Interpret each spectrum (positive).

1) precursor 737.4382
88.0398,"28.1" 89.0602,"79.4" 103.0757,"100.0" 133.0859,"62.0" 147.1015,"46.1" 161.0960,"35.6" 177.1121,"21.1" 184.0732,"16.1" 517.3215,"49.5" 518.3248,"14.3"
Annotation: By mass alone: 147.1015 C7H15O3+, 133.0859 C6H13O3+, 103.0757 C5H11O2+, 89.0602 C4H9O2+, 88.0398 C3H6NO2+. tR 231 s.

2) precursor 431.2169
99.0444,"3.5" 106.0654,"18.6"(C7H8N+) 125.0963,"3.9" 132.0444,"11.4"(C8H6NO+) 149.0598,"7.7"(C9H9O2+) 150.0549,"100.0"(C8H8NO2+) 151.0583,"9.4" 209.1169,"3.9" 269.0920,"3.4" 305.1130,"6.2"(C15H17N2O5+)
Annotation: C23H31N2O6+; most likely C23H30N2O6 as [M+H]+. No structure assigned. Likely class: Benzene and substituted derivatives. tR 236 s.
Structure candidates for C23H30N2O6 [M+H]+, most likely first: 11% O=C(Nc1ccc(Cc2ccc(NC(=O)OCCCCO)cc2)cc1)OCCCCO; 3% CC(C)(CO)OC(=O)Nc1ccc(Cc2ccc(NC(=O)OC(C)(C)CO)cc2)cc1 (in silico); 86% something else

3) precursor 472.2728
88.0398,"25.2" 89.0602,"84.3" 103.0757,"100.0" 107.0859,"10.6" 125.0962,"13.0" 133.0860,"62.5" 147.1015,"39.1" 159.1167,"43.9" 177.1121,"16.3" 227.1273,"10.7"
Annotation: Candidate ion formulas, none certain: C24H42NO6S+ (94% of fragment height). Assuming C24H42NO6S+: fragment formulas: 227.1273 C12H19O4+, 159.1167 C12H15+, 147.1015 C7H15O3+, 107.0859 C8H11+, 103.0757 C5H11O2+, 88.0398 C3H6NO2+. tR 246 s.

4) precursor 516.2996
88.0398,"22.9" 89.0602,"85.4"(C4H9O2+) 99.0444,"16.5"(C5H7O2+) 103.0757,"100.0"(C5H11O2+) 107.0859,"10.0"(C8H11+) 125.0963,"14.8" 133.0859,"64.3"(C6H13O3+) 147.1015,"38.9"(C7H15O3+) 159.1167,"26.9"(C12H15+) 177.1123,"15.7"(C8H17O4+)
Annotation: Tentative composition C22H46NO12+. This spectrum alone may not be enough to confirm it. tR 247 s.

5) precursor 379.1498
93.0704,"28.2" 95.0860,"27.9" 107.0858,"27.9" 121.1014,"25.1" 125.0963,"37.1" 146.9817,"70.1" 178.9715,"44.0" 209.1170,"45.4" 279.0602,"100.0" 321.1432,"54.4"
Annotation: By mass alone: 121.1014 C9H13+, 107.0858 C8H11+, 95.0860 C7H11+, 93.0704 C7H9+. tR 252 s.

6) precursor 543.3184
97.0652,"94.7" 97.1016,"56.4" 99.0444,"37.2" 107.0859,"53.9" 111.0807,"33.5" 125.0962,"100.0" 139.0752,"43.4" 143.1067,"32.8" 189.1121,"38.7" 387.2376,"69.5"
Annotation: Candidate ion formulas, none certain: C27H48N2O7P+ (96% of fragment height). By mass alone: 143.1067 C8H15O2+, 111.0807 C7H11O+, 107.0859 C8H11+, 99.0444 C5H7O2+, 97.1016 C7H13+, 97.0652 C6H9O+. tR 254 s.

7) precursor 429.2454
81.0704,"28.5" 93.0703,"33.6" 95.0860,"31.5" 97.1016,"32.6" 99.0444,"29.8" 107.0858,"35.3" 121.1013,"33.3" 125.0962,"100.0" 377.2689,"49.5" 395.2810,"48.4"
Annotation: By mass alone: 121.1013 C9H13+, 107.0858 C8H11+, 99.0444 C5H7O2+, 97.1016 C7H13+, 95.0860 C7H11+, 93.0703 C7H9+, 81.0704 C6H9+. tR 259 s.

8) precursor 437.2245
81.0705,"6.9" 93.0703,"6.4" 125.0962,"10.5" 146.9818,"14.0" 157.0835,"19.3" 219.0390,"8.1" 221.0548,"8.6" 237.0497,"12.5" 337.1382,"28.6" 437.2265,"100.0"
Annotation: By mass alone: 93.0703 C7H9+. tR 271 s.

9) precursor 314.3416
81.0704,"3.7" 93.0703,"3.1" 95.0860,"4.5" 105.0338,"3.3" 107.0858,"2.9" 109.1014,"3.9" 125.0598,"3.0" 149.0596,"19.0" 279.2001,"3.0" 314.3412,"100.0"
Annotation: By mass alone: 109.1014 C8H13+, 107.0858 C8H11+, 95.0860 C7H11+, 93.0703 C7H9+, 81.0704 C6H9+. tR 276 s.

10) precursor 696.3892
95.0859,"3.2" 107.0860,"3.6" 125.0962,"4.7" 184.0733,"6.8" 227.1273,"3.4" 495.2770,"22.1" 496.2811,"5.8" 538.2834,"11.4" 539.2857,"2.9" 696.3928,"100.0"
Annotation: By mass alone: 107.0860 C8H11+, 95.0859 C7H11+. tR 281 s.

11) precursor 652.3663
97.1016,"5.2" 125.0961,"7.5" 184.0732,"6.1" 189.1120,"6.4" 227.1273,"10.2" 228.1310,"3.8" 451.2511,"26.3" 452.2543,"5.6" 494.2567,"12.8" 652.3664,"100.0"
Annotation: By mass alone: 97.1016 C7H13+. tR 281 s.

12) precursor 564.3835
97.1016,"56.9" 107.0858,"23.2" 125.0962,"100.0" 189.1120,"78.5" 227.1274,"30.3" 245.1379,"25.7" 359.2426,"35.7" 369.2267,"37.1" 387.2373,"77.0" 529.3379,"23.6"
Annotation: By mass alone: 107.0858 C8H11+, 97.1016 C7H13+. tR 283 s.

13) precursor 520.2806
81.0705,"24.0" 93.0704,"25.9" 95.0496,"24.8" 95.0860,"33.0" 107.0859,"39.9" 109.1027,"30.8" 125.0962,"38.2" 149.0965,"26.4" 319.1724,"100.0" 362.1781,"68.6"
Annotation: By mass alone: 149.0965 C10H13O+, 107.0859 C8H11+, 95.0860 C7H11+, 95.0496 C6H7O+, 93.0704 C7H9+. tR 284 s.

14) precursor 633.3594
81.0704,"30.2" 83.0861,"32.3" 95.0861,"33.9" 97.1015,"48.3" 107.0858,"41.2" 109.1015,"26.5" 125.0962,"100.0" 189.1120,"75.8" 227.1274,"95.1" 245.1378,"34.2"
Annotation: By mass alone: 109.1015 C8H13+, 107.0858 C8H11+, 97.1015 C7H13+, 95.0861 C7H11+, 81.0704 C6H9+. tR 287 s.

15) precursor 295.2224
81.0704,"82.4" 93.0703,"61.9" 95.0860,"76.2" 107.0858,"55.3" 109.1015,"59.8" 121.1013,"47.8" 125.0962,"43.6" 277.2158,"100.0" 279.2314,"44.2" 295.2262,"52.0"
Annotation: By mass alone: 109.1015 C8H13+, 107.0858 C8H11+, 95.0860 C7H11+, 93.0703 C7H9+, 81.0704 C6H9+. tR 295 s.

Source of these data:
Sample origin: Homo sapiens
Acquired on: Q Exactive
Preparation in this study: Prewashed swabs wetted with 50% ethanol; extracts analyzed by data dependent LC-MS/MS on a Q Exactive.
Material: skin and surface swab
Extract: 50% ethanol swab
Dataset: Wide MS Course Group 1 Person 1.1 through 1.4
